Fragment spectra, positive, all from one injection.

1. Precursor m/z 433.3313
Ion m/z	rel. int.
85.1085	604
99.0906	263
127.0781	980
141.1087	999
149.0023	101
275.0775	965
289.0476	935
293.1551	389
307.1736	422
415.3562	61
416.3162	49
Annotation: Ion formula probably C27H45O4+. This scan alone may not settle the call. Some main peaks are unassigned, so the spectrum may be mixed. Eluted at 14.1 min.

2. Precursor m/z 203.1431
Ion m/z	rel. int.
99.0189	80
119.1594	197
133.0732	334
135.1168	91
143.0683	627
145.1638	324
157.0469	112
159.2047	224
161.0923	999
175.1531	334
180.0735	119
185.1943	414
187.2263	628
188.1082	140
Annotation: Ion formula probably C14H19O+. This scan alone may not settle the call. Some main peaks are unassigned, so the spectrum may be mixed. Eluted at 14.3 min.

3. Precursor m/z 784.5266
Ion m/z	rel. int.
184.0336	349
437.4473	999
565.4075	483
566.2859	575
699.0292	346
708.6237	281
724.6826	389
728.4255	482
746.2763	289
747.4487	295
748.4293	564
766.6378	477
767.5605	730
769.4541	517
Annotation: Ion formula probably C48H70N3O6+. Another ion of the same compound would help confirm this. Some main peaks are unassigned, so the spectrum may be mixed. Eluted at 14.3 min.

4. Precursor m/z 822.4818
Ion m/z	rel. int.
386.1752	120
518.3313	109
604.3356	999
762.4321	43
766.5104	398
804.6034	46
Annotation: Tentatively Irganox 3114, CC(C)(C)c1cc(Cn2c(=O)n(Cc3cc(C(C)(C)C)c(O)c(C(C)(C)C)c3)c(=O)n(Cc3cc(C(C)(C)C)c(O)c(C(C)(C)C)c3)c2=O)cc(C(C)(C)C)c1O or a related isomer (C48H69N3O6, [M+K]+). Another ion of the same compound would help confirm this. Eluted at 14.4 min.

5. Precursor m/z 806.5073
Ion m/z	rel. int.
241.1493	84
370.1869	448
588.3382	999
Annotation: C48H69N3NaO6+; most likely C48H69N3O6 as [M+Na]+. No structure assigned. Likely class: Benzene and substituted derivatives. This scan alone may not settle the call. Eluted at 14.5 min.
Structure candidates for C48H69N3O6 [M+Na]+, most likely first: Irganox 3114, CC(C)(C)c1cc(Cn2c(=O)n(Cc3cc(C(C)(C)C)c(O)c(C(C)(C)C)c3)c(=O)n(Cc3cc(C(C)(C)C)c(O)c(C(C)(C)C)c3)c2=O)cc(C(C)(C)C)c1O (30%) | not listed (70%)

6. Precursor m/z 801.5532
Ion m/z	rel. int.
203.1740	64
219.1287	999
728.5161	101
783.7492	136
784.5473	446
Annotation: Ion formula probably C48H73N4O6+. This scan alone may not settle the call. Some main peaks are unassigned, so the spectrum may be mixed. Eluted at 14.5 min.

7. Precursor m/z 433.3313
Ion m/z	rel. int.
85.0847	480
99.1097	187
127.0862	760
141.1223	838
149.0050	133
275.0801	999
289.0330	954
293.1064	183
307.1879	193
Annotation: Ion formula probably C27H45O4+. This scan alone may not settle the call. Some main peaks are unassigned, so the spectrum may be mixed. Eluted at 14.5 min.

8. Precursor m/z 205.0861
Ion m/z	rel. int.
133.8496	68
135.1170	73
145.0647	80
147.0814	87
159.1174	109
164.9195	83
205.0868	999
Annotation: Assigned ions: 147.0814 C10H11O+, 145.0647 C10H9O+. Ion formula probably C12H13O3+. Eluted at 14.5 min.

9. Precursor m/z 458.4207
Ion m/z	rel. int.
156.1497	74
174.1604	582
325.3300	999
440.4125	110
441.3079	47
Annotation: Ion formula probably C27H56NO4+. This scan alone may not settle the call. Eluted at 14.6 min.

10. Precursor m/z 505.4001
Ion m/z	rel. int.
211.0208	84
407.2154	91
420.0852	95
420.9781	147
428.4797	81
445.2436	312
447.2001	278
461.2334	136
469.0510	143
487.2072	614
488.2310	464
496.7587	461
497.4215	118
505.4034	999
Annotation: Ion formula probably C30H53N2O4+. This scan alone may not settle the call. Some main peaks are unassigned, so the spectrum may be mixed. Eluted at 14.6 min.

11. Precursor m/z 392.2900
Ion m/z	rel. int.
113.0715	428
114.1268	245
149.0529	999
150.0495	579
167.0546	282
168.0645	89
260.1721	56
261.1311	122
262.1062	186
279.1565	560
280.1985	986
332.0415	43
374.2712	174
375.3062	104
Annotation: By mass alone: 114.1268 C7H16N+, 113.0715 C5H9N2O+. Eluted at 14.8 min.

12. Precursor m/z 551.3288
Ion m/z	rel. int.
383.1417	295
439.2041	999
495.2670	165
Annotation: Fragment formulas: 495.2670 C30H40O4P+, 439.2041 C26H32O4P+, 383.1417 C22H24O4P+. Tentatively bis(2,4-ditert-butylphenyl) phenyl phosphate, CC(C)(C)c1ccc(OP(=O)(Oc2ccccc2)Oc2ccc(C(C)(C)C)cc2C(C)(C)C)c(C(C)(C)C)c1 (C34H47O4P, [M+H]+). Likely class: Organic phosphoric acids and derivatives. Eluted at 15.0 min.
Structure candidates for C34H47O4P [M+H]+, most likely first: bis(2,4-ditert-butylphenyl) phenyl phosphate, CC(C)(C)c1ccc(OP(=O)(Oc2ccccc2)Oc2ccc(C(C)(C)C)cc2C(C)(C)C)c(C(C)(C)C)c1 (55%) | not listed (45%)

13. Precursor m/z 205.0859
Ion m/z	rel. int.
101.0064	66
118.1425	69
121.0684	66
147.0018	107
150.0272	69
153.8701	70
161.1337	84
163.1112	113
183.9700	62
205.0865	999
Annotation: Ion formula probably C12H13O3+. This scan alone may not settle the call. Eluted at 15.1 min.

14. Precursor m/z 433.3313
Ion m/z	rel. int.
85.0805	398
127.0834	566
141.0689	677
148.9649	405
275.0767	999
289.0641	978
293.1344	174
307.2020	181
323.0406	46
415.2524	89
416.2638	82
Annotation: Ion formula probably C27H45O4+. This scan alone may not settle the call. Some main peaks are unassigned, so the spectrum may be mixed. Eluted at 15.1 min.

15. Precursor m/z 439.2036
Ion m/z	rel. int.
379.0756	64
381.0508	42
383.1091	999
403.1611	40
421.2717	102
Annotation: Ion formula probably C26H32O4P+. This scan alone may not settle the call. Some main peaks are unassigned, so the spectrum may be mixed. Eluted at 15.1 min.

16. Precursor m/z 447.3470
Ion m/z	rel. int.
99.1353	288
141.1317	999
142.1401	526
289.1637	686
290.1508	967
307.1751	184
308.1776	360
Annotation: Ion formula probably C28H47O4+. This scan alone may not settle the call. Some main peaks are unassigned, so the spectrum may be mixed. Eluted at 15.3 min.

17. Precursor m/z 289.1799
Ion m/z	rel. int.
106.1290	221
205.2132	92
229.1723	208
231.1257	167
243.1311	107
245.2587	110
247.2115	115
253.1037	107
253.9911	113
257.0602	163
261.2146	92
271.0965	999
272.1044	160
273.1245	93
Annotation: Ion formula probably C18H25O3+. This scan alone may not settle the call. Some main peaks are unassigned, so the spectrum may be mixed. Eluted at 15.4 min.

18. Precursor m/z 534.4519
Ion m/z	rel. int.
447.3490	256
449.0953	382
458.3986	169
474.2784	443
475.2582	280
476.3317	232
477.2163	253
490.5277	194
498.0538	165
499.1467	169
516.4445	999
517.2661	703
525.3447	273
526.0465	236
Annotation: Fragments: 516.4445 C33H58NO3+, 447.3490 C28H47O4+. Ion formula probably C33H60NO4+. Eluted at 15.4 min.

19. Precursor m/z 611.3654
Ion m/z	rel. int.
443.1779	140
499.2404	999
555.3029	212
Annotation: Ion formula probably C40H52O3P+. Likely class: Benzene and substituted derivatives. Eluted at 15.7 min.
Structure candidates for C40H51O3P [M+H]+, most likely first: CC(C)(C)c1ccc(OP(Oc2ccc(-c3ccccc3)cc2)Oc2ccc(C(C)(C)C)cc2C(C)(C)C)c(C(C)(C)C)c1 (in silico) (10%) | not listed (90%)

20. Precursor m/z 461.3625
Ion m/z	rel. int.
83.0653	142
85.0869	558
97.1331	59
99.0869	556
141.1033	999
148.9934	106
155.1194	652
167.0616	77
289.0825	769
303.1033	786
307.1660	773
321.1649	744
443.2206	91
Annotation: Ion formula probably C29H49O4+. This scan alone may not settle the call. Some main peaks are unassigned, so the spectrum may be mixed. Eluted at 15.8 min.

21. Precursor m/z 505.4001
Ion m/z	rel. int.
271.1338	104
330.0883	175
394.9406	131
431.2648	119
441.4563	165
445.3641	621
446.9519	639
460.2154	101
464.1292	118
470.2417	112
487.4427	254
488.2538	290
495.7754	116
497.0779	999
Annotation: Ion formula probably C30H53N2O4+. This scan alone may not settle the call. Some main peaks are unassigned, so the spectrum may be mixed. Eluted at 15.8 min.

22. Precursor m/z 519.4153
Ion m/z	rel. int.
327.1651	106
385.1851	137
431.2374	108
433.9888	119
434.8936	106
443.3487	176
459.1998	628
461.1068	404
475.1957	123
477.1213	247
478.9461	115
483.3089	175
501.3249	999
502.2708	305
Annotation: Ion formula probably C31H55N2O4+. This scan alone may not settle the call. Some main peaks are unassigned, so the spectrum may be mixed. Eluted at 15.9 min.

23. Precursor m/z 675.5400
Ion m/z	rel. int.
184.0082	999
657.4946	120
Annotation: Ion formula probably C37H76N2O6P+. This scan alone may not settle the call. Eluted at 16.0 min.

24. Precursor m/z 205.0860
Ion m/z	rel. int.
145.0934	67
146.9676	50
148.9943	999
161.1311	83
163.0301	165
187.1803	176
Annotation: Ion formula probably C12H13O3+. This scan alone may not settle the call. Some main peaks are unassigned, so the spectrum may be mixed. Eluted at 16.1 min.

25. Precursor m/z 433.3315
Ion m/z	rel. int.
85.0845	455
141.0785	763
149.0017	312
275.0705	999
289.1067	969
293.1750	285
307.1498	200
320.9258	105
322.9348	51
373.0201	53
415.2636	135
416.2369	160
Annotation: Ion formula probably C27H45O4+. This scan alone may not settle the call. Some main peaks are unassigned, so the spectrum may be mixed. Eluted at 16.1 min.

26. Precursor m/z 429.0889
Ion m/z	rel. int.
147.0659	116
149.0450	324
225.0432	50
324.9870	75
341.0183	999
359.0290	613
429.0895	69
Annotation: Likely siloxane background ion. Eluted at 16.3 min.

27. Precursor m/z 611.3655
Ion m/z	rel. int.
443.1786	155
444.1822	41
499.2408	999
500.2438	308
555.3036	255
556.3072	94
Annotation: Ion formula probably C40H52O3P+. Likely class: Benzene and substituted derivatives. Eluted at 16.3 min.
Structure candidates for C40H51O3P [M+H]+, most likely first: CC(C)(C)c1ccc(OP(Oc2ccc(-c3ccccc3)cc2)Oc2ccc(C(C)(C)C)cc2C(C)(C)C)c(C(C)(C)C)c1 (in silico) (10%) | not listed (90%)

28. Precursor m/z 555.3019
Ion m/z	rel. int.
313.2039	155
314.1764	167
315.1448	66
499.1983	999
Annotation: Composition C36H44O3P+; not identified further. This scan alone may not settle the call. Some main peaks are unassigned, so the spectrum may be mixed. Eluted at 16.4 min.

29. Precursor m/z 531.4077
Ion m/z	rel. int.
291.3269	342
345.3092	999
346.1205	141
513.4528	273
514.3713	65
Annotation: Ion formula probably C30H59O5S+. This scan alone may not settle the call. Some main peaks are unassigned, so the spectrum may be mixed. Eluted at 16.4 min.

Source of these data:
Organism or sample type: Homo sapiens
MS platform: LTQ Velos ETD
Study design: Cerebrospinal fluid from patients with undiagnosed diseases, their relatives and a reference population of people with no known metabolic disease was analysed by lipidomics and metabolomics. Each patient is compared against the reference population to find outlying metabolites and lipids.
Method: LC-MS/MS lipidomics, positive mode
Material: cerebrospinal fluid
Clinical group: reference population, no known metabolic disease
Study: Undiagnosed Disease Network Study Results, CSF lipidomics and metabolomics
